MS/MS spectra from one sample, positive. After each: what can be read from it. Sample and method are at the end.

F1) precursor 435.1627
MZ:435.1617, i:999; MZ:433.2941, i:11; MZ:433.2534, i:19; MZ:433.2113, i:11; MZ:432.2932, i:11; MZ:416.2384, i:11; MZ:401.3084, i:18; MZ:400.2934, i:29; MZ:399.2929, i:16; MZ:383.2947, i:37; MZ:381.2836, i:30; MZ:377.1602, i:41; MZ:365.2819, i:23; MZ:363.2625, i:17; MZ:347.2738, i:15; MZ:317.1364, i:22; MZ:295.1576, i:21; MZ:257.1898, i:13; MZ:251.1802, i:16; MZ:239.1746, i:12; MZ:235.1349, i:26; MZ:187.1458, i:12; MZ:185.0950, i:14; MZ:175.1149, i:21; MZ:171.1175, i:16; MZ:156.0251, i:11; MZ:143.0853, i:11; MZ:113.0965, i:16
Ion formula probably C20H28NaO9+. This scan alone may not settle the call. RT = 4.1 min

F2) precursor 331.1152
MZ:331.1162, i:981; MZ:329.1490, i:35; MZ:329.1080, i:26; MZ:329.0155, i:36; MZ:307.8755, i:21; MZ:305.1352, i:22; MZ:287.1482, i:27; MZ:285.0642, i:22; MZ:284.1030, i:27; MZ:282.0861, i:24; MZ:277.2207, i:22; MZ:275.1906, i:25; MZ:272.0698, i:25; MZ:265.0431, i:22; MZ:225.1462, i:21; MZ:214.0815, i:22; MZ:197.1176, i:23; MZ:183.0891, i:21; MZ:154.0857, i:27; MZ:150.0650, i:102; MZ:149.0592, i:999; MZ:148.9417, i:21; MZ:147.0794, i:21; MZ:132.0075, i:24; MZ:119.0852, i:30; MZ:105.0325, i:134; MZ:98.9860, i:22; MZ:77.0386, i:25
C16H20NaO6+; most likely C16H20O6 as [M+Na]+. No structure assigned. RT = 4.1 min.
Annotated peaks: 105.0325 C7H5O+; 149.0592 C9H9O2+; 331.1162 C16H20NaO6+ (precursor)
Structure candidates for C16H20O6 [M+Na]+, most likely first: 2-[2-(2-prop-2-enoyloxyethoxy)ethoxy]ethyl benzoate, C=CC(=O)OCCOCCOCCOC(=O)c1ccccc1, p=9%; CCOC(=O)CC1(C2(c3ccccc3)OCCO2)OCCO1, p=8%; something else, p=83%

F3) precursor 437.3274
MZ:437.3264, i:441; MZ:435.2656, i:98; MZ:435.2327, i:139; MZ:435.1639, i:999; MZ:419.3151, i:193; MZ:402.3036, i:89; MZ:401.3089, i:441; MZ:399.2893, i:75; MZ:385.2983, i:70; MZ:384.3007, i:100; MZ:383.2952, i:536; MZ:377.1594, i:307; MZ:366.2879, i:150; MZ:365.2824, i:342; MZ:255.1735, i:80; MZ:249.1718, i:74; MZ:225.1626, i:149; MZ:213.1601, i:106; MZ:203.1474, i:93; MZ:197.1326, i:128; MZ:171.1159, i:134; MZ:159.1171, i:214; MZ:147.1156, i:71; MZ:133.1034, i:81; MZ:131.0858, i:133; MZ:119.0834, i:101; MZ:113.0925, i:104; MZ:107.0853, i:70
Ion formula probably C26H45O5+. This scan alone may not settle the call. RT = 4.1 min

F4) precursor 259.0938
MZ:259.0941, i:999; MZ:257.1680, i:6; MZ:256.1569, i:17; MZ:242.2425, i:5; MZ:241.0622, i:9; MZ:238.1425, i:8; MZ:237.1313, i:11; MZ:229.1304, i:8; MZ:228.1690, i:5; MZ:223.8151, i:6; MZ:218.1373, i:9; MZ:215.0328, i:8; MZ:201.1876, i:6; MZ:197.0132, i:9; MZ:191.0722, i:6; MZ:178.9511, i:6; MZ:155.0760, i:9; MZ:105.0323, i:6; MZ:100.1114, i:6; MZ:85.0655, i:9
Ion formula probably C13H16NaO4+. This scan alone may not settle the call. RT = 4.1 min

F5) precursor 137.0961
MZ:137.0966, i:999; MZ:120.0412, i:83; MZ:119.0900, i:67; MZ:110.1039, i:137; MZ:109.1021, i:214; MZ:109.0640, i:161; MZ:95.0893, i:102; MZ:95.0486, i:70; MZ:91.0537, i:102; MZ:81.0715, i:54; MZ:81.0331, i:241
Ion formula probably C9H13O+. RT = 4.2 min

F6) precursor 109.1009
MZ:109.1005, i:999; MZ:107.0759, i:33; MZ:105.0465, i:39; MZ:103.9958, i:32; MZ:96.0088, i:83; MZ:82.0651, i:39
Ion formula C8H13+; adduct and structure open. This scan alone may not settle the call. RT = 4.2 min

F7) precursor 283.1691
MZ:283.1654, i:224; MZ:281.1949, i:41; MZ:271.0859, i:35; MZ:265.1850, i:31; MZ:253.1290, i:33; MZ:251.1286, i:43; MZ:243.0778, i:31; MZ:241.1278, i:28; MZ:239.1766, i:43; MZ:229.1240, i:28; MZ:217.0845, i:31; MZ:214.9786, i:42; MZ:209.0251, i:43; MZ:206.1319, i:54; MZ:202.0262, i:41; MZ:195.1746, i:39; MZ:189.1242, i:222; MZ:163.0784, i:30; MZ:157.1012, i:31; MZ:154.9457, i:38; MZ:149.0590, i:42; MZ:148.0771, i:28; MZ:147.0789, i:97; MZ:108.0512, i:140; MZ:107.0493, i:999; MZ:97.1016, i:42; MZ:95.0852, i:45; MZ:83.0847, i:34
C19H23O2+; most likely C19H22O2 as [M+H]+. No structure assigned. RT = 4.2 min.
Annotated peaks: 95.0852 C7H11+; 97.1016 C7H13+; 107.0493 C7H7O+; 149.0590 C9H9O2+

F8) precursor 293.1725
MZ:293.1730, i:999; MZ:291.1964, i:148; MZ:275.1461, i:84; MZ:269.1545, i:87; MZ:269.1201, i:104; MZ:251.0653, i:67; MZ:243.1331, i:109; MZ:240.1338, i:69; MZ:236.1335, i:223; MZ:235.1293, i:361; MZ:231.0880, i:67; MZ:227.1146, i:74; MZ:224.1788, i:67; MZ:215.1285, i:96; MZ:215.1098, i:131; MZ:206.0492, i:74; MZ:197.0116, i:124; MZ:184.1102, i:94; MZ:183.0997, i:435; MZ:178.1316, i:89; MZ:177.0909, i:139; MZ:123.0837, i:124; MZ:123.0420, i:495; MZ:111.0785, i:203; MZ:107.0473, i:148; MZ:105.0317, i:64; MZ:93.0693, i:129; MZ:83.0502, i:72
Ion formula probably C15H26NaO4+. This scan alone may not settle the call. RT = 4.2 min

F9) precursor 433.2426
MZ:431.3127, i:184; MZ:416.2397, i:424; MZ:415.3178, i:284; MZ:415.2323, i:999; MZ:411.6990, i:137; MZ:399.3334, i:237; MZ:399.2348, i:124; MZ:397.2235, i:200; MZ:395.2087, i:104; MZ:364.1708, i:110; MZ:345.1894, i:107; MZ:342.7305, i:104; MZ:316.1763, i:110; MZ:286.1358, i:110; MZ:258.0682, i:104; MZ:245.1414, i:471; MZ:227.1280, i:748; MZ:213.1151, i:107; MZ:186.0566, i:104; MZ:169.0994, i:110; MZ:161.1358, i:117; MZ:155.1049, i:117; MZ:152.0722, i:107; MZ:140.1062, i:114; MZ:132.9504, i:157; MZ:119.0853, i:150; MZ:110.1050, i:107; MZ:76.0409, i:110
Ion formula C21H37O9+; adduct and structure open. This scan alone may not settle the call. RT = 4.2 min

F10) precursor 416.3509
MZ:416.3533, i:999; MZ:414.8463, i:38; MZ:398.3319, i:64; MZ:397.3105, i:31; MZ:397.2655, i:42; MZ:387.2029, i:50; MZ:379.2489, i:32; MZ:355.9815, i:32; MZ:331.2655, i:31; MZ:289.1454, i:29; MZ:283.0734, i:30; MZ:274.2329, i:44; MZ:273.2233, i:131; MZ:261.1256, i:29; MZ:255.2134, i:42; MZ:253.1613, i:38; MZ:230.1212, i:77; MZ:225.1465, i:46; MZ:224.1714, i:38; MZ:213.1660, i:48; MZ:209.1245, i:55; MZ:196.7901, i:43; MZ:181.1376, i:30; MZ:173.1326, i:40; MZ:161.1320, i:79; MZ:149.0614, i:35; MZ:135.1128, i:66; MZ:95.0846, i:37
Ion formula C27H46NO2+; adduct and structure open. This scan alone may not settle the call. RT = 4.3 min

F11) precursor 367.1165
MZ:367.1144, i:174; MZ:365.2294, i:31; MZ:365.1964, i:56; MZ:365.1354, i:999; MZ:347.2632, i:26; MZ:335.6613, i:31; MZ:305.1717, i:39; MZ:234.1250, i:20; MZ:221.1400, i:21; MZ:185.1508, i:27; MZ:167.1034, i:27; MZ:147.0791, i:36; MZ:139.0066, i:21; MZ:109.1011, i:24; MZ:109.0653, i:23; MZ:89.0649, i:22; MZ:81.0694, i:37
Ion formula probably C19H20NaO6+. This scan alone may not settle the call. Some main peaks are unassigned, so the spectrum may be mixed. RT = 4.3 min

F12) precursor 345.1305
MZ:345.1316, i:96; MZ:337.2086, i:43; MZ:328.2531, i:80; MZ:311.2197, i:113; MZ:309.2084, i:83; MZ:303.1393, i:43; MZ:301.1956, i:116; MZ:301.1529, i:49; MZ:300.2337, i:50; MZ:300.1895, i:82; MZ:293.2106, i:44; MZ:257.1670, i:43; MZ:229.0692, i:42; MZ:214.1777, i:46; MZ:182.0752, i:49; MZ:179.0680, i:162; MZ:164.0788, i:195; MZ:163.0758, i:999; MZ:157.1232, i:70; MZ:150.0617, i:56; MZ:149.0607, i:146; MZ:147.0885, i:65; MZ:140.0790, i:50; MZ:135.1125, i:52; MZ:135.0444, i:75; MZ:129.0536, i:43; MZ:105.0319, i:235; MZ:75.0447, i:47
Ion formula probably C17H22NaO6+. RT = 4.3 min.
Annotated peaks: 75.0447 C3H7O2+; 105.0319 C5H6NaO+; 129.0536 C6H9O3+; 135.0444 C8H7O2+; 163.0758 C10H11O2+; 179.0680 C8H12NaO3+; 345.1316 C17H22NaO6+ (precursor)

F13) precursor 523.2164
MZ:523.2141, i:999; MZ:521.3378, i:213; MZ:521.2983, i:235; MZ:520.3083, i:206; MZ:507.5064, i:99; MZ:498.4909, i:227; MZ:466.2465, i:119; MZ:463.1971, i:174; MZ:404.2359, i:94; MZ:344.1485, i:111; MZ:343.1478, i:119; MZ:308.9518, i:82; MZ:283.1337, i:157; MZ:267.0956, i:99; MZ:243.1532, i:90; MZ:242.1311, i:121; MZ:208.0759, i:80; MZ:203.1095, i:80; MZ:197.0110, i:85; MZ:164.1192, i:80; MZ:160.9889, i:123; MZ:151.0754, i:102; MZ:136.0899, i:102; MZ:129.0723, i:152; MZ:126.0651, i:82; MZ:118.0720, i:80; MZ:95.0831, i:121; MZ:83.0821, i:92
Ion formula probably C24H36NaO11+. This scan alone may not settle the call. RT = 4.3 min

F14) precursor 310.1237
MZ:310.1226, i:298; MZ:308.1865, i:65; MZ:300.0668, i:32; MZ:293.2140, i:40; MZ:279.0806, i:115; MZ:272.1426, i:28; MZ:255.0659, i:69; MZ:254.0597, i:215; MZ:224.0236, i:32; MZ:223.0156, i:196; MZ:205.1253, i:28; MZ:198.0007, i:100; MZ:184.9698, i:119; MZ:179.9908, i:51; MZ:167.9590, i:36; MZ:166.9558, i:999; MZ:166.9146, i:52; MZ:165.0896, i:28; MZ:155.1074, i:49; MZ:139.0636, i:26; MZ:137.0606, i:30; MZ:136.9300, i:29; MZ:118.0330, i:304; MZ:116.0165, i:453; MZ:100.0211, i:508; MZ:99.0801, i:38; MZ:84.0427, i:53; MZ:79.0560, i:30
Mass differences fit CH5N to 279.0806, C4H8 to 254.0597. RT = 4.3 min

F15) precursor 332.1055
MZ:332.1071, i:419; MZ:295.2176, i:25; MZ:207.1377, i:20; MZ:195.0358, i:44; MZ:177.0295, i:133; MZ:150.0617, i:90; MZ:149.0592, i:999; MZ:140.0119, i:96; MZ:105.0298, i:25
Ion formula probably C18H19ClNO3+. This scan alone may not settle the call. RT = 4.3 min.
Annotated peaks: 149.0592 C9H9O2+; 332.1071 C18H19ClNO3+ (precursor)

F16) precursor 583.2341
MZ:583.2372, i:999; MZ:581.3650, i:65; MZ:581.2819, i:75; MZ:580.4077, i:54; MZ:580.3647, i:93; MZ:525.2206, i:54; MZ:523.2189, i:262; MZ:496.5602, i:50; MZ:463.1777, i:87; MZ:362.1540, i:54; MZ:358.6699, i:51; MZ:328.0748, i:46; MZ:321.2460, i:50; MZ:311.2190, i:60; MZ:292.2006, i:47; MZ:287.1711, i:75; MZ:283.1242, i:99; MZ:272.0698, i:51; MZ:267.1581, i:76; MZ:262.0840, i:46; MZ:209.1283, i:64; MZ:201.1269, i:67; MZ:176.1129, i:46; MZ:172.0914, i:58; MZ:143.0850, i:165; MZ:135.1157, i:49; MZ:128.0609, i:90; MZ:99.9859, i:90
Ion formula probably C26H40NaO13+. This scan alone may not settle the call. RT = 4.3 min

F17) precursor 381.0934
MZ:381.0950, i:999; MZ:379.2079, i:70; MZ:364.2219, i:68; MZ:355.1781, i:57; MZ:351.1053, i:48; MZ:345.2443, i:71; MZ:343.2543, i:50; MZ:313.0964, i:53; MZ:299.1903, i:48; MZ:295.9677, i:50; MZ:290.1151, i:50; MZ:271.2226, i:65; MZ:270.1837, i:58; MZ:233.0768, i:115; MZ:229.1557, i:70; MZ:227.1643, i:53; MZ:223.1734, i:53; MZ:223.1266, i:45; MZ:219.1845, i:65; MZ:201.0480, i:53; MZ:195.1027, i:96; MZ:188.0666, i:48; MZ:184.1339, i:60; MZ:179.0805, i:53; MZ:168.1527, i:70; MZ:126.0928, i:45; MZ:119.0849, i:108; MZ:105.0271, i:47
Ion formula probably C19H18NaO7+. This scan alone may not settle the call. RT = 4.3 min

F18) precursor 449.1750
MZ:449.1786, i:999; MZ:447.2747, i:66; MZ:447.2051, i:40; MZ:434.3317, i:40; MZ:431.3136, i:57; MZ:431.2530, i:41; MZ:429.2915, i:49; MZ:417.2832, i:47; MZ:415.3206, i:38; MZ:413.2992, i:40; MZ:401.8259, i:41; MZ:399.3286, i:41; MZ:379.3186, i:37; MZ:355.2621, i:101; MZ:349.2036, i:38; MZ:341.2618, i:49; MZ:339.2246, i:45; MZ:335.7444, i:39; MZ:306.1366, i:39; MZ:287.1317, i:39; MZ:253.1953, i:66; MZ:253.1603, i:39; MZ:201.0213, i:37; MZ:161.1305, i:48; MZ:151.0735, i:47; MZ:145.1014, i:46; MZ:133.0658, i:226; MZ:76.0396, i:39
Fragments with one fitting formula: 145.1014 C11H13+, 76.0396 C2H6NO2+. RT = 4.4 min

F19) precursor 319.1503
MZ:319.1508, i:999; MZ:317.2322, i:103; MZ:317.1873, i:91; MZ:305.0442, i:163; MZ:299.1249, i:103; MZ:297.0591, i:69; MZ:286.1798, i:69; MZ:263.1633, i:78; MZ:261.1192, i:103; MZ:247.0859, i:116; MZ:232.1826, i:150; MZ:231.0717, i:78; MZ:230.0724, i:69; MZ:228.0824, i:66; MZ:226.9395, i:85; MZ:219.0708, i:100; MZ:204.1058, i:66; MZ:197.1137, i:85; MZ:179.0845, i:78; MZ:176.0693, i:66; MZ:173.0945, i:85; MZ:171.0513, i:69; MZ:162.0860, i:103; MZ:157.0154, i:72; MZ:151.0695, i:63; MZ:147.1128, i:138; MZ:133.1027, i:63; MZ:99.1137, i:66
Ion formula probably C16H24NaO5+. This scan alone may not settle the call. RT = 4.4 min

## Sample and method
Source: Homo sapiens
Acquired on: maXis
Sample: material: feces
Project: Danone fermentation study
Keywords: fecal, fermentation, fermented foods
